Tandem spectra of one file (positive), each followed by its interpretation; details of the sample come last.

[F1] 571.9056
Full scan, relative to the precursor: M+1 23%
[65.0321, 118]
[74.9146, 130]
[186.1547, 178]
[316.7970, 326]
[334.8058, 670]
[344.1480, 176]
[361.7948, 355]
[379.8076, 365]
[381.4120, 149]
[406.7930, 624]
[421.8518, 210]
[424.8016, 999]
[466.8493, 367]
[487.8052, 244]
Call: Likely inorganic or metal-containing ion. Estimated probability 0.80. Eluted at 53.4 min. Collision energy 30.

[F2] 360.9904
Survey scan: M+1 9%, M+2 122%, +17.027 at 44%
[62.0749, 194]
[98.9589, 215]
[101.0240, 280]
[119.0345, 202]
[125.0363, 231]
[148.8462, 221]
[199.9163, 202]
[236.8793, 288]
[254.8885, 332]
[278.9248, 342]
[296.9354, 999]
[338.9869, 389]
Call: Likely inorganic or metal-containing ion. Estimated probability 0.80. Eluted at 53.9 min. Collision energy 30.

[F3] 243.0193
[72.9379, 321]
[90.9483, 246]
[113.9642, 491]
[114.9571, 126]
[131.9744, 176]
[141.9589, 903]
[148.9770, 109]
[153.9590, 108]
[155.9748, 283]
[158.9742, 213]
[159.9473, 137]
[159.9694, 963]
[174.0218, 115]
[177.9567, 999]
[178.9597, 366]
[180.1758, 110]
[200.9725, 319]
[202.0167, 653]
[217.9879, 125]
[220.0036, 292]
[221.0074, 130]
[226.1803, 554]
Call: Likely inorganic or metal-containing ion. Estimated probability 0.80. Eluted at 53.5 min. Collision energy 30.

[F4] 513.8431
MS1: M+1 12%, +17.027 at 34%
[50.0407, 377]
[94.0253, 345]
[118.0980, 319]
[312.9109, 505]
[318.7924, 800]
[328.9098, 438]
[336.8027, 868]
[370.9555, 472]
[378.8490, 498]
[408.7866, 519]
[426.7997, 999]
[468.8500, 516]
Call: Likely inorganic or metal-containing ion. Estimated probability 0.80. Eluted at 53.9 min. Collision energy 30.

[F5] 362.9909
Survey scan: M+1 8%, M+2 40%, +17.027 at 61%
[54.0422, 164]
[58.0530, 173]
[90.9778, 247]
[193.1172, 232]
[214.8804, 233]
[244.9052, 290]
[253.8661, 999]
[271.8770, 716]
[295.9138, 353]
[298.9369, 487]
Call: Likely inorganic or metal-containing ion. Estimated probability 0.80. Eluted at 53.1 min. Collision energy 30.

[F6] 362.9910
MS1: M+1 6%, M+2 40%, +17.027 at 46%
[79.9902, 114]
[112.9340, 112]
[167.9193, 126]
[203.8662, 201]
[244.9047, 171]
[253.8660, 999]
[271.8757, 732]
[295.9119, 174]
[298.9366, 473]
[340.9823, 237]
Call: Likely inorganic or metal-containing ion. Estimated probability 0.80. Eluted at 53.6 min. Collision energy 30.

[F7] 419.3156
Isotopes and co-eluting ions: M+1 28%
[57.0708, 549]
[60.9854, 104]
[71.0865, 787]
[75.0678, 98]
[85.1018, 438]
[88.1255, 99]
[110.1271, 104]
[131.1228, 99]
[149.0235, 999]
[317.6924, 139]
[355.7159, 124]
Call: Likely formula C26H42O4 ([M+H]+, ion C26H43O4+). Likely class: Benzene and substituted derivatives. Estimated probability 0.96. Eluted at 53.7 min. Collision energy 30.
Structure candidates for C26H42O4 [M+H]+, most likely first: Diisononyl phthalate, CC(C)CCCCCCOC(=O)c1ccccc1C(=O)OCCCCCCC(C)C, p=0.30; Bis(3,5,5-trimethylhexyl) phthalate, CC(CCOC(=O)c1ccccc1C(=O)OCCC(C)CC(C)(C)C)CC(C)(C)C, p=0.05; bis(2,4-dimethylheptyl) benzene-1,2-dicarboxylate, CCCC(C)CC(C)COC(=O)c1ccccc1C(=O)OCC(C)CC(C)CCC, p=0.03; none of these, p=0.62
Assigned peaks: 149.0235 C8H5O3+; 85.1018 C6H13+; 71.0865 C5H11+; 57.0708 C4H9+

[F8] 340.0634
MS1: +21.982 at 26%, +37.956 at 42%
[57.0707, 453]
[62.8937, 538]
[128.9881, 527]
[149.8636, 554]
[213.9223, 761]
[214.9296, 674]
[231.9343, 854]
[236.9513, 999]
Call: Likely inorganic or metal-containing ion. Estimated probability 0.65. Eluted at 53.5 min. Collision energy 30.

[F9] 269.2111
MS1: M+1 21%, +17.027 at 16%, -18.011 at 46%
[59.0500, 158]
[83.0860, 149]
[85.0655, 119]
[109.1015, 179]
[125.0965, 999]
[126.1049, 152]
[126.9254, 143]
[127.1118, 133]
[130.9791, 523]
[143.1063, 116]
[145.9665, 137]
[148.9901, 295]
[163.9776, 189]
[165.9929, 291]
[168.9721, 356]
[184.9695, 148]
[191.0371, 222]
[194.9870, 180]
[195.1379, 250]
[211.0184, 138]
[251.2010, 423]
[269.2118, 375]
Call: The ion is C16H29O3+. This ion alone may not settle the call. Eluted at 53.3 min. Collision energy 30.

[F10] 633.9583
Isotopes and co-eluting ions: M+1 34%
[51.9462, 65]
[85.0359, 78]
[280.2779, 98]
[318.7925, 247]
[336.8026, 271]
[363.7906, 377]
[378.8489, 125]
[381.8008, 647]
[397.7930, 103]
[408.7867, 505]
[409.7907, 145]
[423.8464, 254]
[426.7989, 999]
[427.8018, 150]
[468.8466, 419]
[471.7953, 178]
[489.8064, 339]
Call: Likely inorganic or metal-containing ion. Estimated probability 0.80. Eluted at 53.1 min. Collision energy 30.

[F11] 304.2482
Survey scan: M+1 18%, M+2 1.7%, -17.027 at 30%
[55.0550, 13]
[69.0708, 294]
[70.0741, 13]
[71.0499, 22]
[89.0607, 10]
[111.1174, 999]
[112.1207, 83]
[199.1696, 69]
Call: [M+NH4]+ of C16H30O4, probably 2,2,4-Trimethyl-1,3-pentadienol diisobutyrate, CC(C)C(=O)OCC(C)(C)C(OC(=O)C(C)C)C(C)C. Estimated probability 0.87. Eluted at 54.0 min. Collision energy 30.
Structure candidates for C16H30O4 [M+NH4]+, most likely first: 2,2,4-Trimethyl-1,3-pentadienol diisobutyrate, CC(C)C(=O)OCC(C)(C)C(OC(=O)C(C)C)C(C)C, p=0.87; (3-butanoyloxy-2,2,4-trimethylpentyl) butanoate, CCCC(=O)OCC(C)(C)C(OC(=O)CCC)C(C)C, p=0.04; none of these, p=0.09
Assigned peaks: 199.1696 C12H23O2+; 111.1174 C8H15+; 69.0708 C5H9+

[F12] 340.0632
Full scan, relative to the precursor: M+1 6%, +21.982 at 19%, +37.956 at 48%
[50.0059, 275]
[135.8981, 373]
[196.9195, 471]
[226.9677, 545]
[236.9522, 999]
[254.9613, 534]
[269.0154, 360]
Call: Likely inorganic or metal-containing ion. Estimated probability 0.65. Eluted at 53.2 min. Collision energy 30.

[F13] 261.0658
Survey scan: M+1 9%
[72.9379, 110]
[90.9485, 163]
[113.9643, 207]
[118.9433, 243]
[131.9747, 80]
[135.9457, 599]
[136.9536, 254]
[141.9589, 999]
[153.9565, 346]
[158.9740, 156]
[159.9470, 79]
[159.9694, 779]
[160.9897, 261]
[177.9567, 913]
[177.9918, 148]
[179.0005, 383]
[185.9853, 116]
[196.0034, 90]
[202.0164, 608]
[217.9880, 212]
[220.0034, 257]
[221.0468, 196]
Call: Reads as iron adduct ion (FeC9H19NO4+). Estimated probability 0.83. Eluted at 53.1 min. Collision energy 30.

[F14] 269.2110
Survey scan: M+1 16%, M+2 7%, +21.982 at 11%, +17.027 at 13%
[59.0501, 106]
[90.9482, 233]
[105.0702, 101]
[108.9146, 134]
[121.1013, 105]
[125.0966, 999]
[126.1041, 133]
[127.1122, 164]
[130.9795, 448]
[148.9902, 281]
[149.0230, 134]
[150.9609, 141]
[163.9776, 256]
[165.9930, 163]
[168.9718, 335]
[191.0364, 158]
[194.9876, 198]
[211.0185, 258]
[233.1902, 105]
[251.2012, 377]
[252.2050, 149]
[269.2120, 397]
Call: The ion is C16H29O3+. This ion alone may not settle the call. Much of the strong signal is not assigned to this ion. Eluted at 53.7 min. Collision energy 30.

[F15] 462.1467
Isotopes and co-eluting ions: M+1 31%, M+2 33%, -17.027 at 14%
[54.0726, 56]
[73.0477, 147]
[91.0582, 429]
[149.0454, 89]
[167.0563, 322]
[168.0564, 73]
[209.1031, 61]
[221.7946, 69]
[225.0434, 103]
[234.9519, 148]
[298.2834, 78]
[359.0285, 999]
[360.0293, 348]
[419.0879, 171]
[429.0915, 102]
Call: Likely siloxane background ion. Estimated probability 0.95. Eluted at 53.4 min. Collision energy 30.

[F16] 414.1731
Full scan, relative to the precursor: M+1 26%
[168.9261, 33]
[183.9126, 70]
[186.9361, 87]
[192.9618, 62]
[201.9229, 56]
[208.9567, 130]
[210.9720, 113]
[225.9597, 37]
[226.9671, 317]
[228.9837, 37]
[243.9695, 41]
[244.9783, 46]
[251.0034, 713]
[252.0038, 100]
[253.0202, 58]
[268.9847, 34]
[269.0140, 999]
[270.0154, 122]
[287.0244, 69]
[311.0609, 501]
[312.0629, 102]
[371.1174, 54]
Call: Reads as iron adduct ion (FeC16H38O6S+). Estimated probability 0.77. Eluted at 53.7 min. Collision energy 30.

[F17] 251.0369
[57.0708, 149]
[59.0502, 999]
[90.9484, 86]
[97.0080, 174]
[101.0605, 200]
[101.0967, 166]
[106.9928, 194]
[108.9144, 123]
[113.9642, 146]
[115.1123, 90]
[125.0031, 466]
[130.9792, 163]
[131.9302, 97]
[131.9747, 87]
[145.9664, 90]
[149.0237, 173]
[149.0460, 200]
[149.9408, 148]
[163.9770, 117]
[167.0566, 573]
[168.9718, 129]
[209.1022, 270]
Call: Unknown. The spectrum may be mixed. Eluted at 53.8 min. Collision energy 30.

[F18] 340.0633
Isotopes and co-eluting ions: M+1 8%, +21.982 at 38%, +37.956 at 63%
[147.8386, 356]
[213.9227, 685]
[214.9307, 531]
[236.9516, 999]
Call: Likely inorganic or metal-containing ion. Estimated probability 0.80. Eluted at 53.9 min. Collision energy 30.

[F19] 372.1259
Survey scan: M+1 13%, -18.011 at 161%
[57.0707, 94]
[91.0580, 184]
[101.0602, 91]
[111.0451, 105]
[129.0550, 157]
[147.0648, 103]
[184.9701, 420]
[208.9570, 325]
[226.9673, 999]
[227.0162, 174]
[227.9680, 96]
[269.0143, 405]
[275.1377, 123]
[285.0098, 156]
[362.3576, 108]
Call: Candidate ion formulas, none certain: C14H23NNaO9+, score 0.19. Eluted at 53.3 min. Collision energy 30.

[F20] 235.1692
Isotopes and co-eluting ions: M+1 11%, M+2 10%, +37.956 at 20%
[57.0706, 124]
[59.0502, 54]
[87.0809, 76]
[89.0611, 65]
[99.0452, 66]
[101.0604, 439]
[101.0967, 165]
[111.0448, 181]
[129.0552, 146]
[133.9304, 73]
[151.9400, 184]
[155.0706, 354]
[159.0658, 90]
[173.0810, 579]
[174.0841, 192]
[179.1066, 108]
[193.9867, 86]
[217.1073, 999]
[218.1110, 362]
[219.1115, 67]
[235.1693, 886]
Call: Best ion formula, uncertain: C15H23O2+. This spectrum alone may not be enough to confirm it. Much of the strong signal is not assigned to this ion. Eluted at 53.8 min. Collision energy 30.

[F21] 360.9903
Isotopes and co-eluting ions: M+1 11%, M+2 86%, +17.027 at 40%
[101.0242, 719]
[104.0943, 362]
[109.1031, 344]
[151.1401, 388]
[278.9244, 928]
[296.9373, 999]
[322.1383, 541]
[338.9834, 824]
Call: Likely inorganic or metal-containing ion. A better scan would help confirm this. Estimated probability 0.78. Eluted at 53.3 min. Collision energy 30.

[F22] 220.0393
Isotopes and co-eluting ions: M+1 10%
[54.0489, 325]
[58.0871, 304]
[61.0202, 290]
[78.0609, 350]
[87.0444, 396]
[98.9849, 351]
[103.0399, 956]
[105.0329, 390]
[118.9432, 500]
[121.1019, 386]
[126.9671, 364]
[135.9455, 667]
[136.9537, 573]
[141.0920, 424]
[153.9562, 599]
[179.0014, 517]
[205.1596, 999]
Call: Reads as iron adduct ion (FeC7H16O4+). Estimated probability 0.63. Eluted at 53.5 min. Collision energy 30.

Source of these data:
Organism listed for the study: Reticulitermes speratus
MS platform: Q Exactive
Sample metadata: tissue: Secondary queen midgut content; isolate: SQMC_MT552; organism: Reticulitermes speratus
Repository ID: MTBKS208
